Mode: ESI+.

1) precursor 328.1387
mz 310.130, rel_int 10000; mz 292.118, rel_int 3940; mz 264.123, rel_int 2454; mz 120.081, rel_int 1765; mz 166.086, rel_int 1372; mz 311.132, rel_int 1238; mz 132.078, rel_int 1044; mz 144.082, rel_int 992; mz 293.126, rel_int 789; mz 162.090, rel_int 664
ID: Ion C15H22NO7+, likely [M+H]+ of C15H21NO7; structure open. RT = 1.3 min

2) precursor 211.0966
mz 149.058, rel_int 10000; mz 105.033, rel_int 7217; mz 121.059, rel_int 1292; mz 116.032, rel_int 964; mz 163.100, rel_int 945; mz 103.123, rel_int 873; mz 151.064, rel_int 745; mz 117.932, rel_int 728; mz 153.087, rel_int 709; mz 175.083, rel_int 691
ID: Tentative composition C11H15O4+. Much of the strong signal is not assigned to this ion. RT = 1.3 min

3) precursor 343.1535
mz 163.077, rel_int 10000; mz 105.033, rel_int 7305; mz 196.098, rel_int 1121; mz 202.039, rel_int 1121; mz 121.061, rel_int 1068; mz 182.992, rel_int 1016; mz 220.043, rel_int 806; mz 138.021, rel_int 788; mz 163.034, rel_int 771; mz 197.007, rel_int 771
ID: Tentative composition C20H23O5+. RT = 1.3 min

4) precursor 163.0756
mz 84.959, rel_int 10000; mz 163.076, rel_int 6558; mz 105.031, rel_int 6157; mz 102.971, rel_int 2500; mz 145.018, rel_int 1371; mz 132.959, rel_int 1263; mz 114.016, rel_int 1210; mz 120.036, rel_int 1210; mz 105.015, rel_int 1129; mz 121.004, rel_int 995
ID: Composition C10H11O2+; not identified further. This scan alone may not settle the call. Much of the strong signal is not assigned to this ion. RT = 1.4 min

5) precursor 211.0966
mz 149.060, rel_int 10000, assignment C9H9O2+ loss of C2H6O2; mz 105.033, rel_int 4067, assignment C7H5O+ benzoyl; mz 150.063, rel_int 1326; mz 174.094, rel_int 991; mz 121.065, rel_int 888, assignment C8H9O+ loss of C3H6O3; mz 129.098, rel_int 579; mz 77.038, rel_int 515, assignment C6H5+ phenyl; mz 106.036, rel_int 515; mz 152.077, rel_int 515; mz 161.065, rel_int 489
ID: Likely 2-(2-Hydroxyethoxy)ethyl benzoate, O=C(OCCOCCO)c1ccccc1 (C11H14O4, [M+H]+). Likely class: Benzene and substituted derivatives. This scan alone may not settle the call. (p = 0.77). RT = 1.4 min.
Possible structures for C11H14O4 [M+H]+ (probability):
  2-(2-Hydroxyethoxy)ethyl benzoate, O=C(OCCOCCO)c1ccccc1: 0.77
  something else: 0.23

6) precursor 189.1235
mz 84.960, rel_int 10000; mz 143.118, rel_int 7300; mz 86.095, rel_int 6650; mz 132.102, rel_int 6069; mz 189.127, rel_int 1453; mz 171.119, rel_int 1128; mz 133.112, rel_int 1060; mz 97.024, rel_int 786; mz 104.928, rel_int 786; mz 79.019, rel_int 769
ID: Composition C8H17N2O3+; not identified further. Much of the strong signal is not assigned to this ion. RT = 1.4 min

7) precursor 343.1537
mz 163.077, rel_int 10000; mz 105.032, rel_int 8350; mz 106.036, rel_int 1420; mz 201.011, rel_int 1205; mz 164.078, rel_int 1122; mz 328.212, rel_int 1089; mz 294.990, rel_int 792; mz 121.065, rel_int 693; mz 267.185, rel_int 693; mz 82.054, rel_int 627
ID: Composition C20H23O5+; not identified further. Much of the strong signal is not assigned to this ion. RT = 1.4 min

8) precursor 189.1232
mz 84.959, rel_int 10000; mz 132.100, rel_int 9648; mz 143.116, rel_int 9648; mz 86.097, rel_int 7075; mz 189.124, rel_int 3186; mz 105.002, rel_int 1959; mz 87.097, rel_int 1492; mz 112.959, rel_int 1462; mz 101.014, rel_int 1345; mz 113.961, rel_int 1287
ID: Composition C8H17N2O3+; not identified further. Much of the strong signal is not assigned to this ion. RT = 1.4 min

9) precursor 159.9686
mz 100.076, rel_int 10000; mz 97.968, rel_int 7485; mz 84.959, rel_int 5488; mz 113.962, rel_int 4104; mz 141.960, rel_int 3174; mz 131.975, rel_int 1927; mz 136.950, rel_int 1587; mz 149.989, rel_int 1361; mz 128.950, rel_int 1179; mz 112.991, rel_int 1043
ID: Likely inorganic or metal-containing ion. (p = 0.80). RT = 1.4 min

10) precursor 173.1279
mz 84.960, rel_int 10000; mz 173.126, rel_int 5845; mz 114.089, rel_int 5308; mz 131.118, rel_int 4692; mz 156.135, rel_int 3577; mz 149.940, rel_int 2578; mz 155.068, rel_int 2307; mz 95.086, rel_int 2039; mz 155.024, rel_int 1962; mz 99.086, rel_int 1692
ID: Fragments with one fitting formula: 95.086 C7H11+. RT = 1.4 min

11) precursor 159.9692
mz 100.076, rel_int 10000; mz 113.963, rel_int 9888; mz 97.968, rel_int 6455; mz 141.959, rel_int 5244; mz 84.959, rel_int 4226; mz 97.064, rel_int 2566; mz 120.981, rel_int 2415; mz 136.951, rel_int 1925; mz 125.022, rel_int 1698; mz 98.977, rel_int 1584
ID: Likely inorganic or metal-containing ion. This scan alone may not settle the call. (p = 0.78). RT = 1.4 min

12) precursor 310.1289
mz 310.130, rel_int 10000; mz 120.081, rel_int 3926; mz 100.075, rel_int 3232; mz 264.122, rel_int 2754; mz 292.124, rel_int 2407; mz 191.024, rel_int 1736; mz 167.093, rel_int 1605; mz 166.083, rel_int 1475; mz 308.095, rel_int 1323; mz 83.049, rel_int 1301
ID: Losses from the precursor: CH2O2 to 264.122. Fragments with one fitting formula: 167.093 C7H11N4O+, 120.081 C8H10N+, 83.049 C5H7O+. Possible markers: 120.081 (phenylalanine immonium). RT = 1.5 min

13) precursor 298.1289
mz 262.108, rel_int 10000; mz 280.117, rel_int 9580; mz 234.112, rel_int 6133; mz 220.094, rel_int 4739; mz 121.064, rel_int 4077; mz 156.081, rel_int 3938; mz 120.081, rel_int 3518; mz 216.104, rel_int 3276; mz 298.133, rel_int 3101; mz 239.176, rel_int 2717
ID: Composition C14H20NO6+; not identified further. RT = 1.5 min

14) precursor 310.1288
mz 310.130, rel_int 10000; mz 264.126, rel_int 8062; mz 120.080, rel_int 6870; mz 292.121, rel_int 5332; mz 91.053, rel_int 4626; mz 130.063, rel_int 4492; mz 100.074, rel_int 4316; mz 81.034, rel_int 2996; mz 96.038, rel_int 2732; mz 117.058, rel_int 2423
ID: Tentative composition C15H20NO6+. RT = 1.5 min

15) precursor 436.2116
mz 122.096, rel_int 10000, assignment C8H12N+; mz 105.070, rel_int 9502, assignment C8H9+; mz 434.189, rel_int 5298; mz 337.107, rel_int 2717, assignment C20H17O5+ loss of C6H13N; mz 168.085, rel_int 999; mz 291.187, rel_int 957; mz 79.054, rel_int 860, assignment C6H7+; mz 123.100, rel_int 818; mz 173.011, rel_int 804; mz 338.109, rel_int 790
ID: Tentative composition C26H30NO5+. (p = 0.53). RT = 1.5 min

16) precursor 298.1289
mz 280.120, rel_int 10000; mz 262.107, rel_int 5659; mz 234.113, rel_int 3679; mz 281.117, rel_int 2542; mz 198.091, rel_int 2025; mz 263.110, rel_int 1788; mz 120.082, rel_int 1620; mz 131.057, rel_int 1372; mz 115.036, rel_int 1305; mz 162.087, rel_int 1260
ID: Composition C14H20NO6+; not identified further. This scan alone may not settle the call. RT = 1.5 min

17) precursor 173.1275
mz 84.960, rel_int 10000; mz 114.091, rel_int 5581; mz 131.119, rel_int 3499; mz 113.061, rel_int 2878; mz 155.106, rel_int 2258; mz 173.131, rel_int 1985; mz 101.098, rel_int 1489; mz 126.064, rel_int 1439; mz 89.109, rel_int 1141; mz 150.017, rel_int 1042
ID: Fragments with one fitting formula: 114.091 C6H12NO+. RT = 1.5 min

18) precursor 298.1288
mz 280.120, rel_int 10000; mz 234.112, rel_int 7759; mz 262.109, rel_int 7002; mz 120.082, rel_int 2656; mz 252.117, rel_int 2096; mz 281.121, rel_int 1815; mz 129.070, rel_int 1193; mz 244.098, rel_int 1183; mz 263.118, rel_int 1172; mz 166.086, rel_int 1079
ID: Composition C14H20NO6+; not identified further. This scan alone may not settle the call. RT = 1.5 min

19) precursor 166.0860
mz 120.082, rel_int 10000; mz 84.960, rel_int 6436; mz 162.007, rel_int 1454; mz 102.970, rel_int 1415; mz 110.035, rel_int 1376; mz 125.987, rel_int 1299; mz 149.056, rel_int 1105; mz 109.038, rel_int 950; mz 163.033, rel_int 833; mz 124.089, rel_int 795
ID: Tentative composition C9H12NO2+. This scan alone may not settle the call. RT = 1.5 min

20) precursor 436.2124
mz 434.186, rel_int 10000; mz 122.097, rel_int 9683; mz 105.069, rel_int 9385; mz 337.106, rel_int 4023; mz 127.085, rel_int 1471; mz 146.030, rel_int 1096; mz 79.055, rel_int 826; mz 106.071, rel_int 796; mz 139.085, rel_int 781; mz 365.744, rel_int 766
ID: Fragments with one fitting formula: 122.097 C8H12N+, 105.069 C8H9+. RT = 1.5 min

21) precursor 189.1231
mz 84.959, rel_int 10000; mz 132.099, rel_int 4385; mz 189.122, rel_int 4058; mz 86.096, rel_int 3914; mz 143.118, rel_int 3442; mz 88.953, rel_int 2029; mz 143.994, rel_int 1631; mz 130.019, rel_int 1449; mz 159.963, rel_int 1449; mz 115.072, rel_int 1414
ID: Tentative composition C8H17N2O3+. Much of the strong signal is not assigned to this ion. RT = 1.5 min

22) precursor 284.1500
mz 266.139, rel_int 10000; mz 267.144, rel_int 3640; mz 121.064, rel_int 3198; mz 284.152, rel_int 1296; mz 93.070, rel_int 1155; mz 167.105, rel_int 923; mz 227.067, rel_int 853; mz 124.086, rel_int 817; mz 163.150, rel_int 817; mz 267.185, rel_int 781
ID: Tentative composition C14H22NO5+. This scan alone may not settle the call. RT = 1.5 min

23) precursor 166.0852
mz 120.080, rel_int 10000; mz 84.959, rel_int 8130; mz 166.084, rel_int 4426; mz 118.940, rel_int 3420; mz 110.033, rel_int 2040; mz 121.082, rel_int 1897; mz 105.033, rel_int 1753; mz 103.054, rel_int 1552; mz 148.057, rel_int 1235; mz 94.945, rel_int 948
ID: Losses from the precursor: CH2O2 to 120.080. Fragments with one fitting formula: 120.080 C8H10N+, 103.054 C8H7+. Possible markers: 120.080 (phenylalanine immonium). RT = 1.5 min

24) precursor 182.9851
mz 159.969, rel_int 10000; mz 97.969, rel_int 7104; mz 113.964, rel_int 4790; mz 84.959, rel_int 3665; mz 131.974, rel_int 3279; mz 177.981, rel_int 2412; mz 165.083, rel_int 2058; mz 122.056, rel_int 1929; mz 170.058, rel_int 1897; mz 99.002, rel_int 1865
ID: Likely inorganic or metal-containing ion. (p = 0.65). RT = 1.5 min

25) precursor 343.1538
mz 163.075, rel_int 10000, assignment C10H11O2+; mz 105.033, rel_int 9614, assignment C7H5O+; mz 106.035, rel_int 2786; mz 149.060, rel_int 1438, assignment C9H9O2+; mz 132.098, rel_int 1393; mz 313.058, rel_int 1165; mz 129.054, rel_int 1119, assignment C6H9O3+; mz 188.095, rel_int 1119; mz 146.123, rel_int 1073; mz 97.032, rel_int 1027
ID: Likely Di(propylene glycol) dibenzoate, CC(COCC(C)OC(=O)c1ccccc1)OC(=O)c1ccccc1 or a close isomer (C20H22O5, [M+H]+). (p = 0.71). RT = 1.5 min.
Possible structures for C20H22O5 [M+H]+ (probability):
  Di(propylene glycol) dibenzoate, CC(COCC(C)OC(=O)c1ccccc1)OC(=O)c1ccccc1: 0.44
  2-(2-benzoyloxypropoxy)propyl benzoate, CC(COC(=O)c1ccccc1)OCC(C)OC(=O)c1ccccc1: 0.26
  3-(3-benzoyloxypropoxy)propyl benzoate, O=C(OCCCOCCCOC(=O)c1ccccc1)c1ccccc1: 0.11
  something else: 0.19

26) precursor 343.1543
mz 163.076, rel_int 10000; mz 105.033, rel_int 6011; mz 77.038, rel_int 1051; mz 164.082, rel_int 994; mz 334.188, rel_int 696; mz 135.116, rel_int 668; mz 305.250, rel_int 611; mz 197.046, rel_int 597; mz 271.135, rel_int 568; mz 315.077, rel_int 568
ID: Composition C20H23O5+; not identified further. RT = 1.6 min

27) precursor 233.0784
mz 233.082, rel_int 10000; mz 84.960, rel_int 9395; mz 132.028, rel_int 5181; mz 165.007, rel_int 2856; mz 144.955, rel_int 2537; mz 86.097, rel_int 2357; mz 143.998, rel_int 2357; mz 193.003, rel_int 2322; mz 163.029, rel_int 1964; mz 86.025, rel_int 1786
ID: No annotation. RT = 1.6 min

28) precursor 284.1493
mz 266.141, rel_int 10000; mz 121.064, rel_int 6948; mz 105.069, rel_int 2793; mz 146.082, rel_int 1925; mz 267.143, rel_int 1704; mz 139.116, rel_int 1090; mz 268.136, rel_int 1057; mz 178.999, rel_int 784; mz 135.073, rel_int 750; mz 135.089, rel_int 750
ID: Tentative composition C14H22NO5+. RT = 1.6 min

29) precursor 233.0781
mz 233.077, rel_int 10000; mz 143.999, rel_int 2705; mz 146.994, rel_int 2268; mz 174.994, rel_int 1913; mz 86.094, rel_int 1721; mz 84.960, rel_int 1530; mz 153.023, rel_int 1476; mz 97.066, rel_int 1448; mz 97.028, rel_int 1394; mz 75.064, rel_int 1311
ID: Tentative composition C11H14NaO4+. Another ion of the same compound would help confirm this. Much of the strong signal is not assigned to this ion. RT = 1.6 min

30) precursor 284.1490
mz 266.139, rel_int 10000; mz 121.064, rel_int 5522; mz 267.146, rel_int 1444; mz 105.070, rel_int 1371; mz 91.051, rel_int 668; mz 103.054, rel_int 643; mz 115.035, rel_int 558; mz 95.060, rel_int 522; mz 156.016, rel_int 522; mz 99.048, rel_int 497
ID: Ion C14H22NO5+, likely [M+H]+ of C14H21NO5; structure open. RT = 1.6 min

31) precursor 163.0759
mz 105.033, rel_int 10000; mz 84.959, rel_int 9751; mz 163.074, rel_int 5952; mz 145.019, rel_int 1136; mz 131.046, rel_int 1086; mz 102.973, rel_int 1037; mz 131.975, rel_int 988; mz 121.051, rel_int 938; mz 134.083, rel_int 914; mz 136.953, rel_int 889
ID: Composition C10H11O2+; not identified further. May be an in-source fragment. RT = 1.6 min

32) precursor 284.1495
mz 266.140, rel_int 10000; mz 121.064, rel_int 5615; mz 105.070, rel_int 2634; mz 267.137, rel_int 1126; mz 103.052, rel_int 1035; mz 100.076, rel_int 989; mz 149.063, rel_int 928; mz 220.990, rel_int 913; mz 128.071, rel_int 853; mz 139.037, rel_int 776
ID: Tentative composition C14H22NO5+. This scan alone may not settle the call. RT = 1.6 min

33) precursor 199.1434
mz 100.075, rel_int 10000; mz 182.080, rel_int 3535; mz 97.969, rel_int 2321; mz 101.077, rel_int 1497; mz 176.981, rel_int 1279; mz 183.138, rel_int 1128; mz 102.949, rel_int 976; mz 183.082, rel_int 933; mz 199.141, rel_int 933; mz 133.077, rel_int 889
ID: Possibly a dimer of the ion at 100.075. RT = 1.6 min

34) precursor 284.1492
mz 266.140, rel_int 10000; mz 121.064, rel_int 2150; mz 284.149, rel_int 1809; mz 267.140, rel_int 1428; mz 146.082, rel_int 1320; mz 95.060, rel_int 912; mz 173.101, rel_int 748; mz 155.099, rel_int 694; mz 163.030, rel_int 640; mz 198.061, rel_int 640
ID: Tentative composition C14H22NO5+. RT = 1.6 min

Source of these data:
Sample origin: Homo sapiens
Mass spectrometer: maXis
Preparation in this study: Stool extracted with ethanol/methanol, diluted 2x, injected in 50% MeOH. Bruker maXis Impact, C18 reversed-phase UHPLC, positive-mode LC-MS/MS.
This injection: treatment: antibiotic use within <1 week; material: stool; clinical group: vaginal birth; extract: 90% EtOH
Dataset: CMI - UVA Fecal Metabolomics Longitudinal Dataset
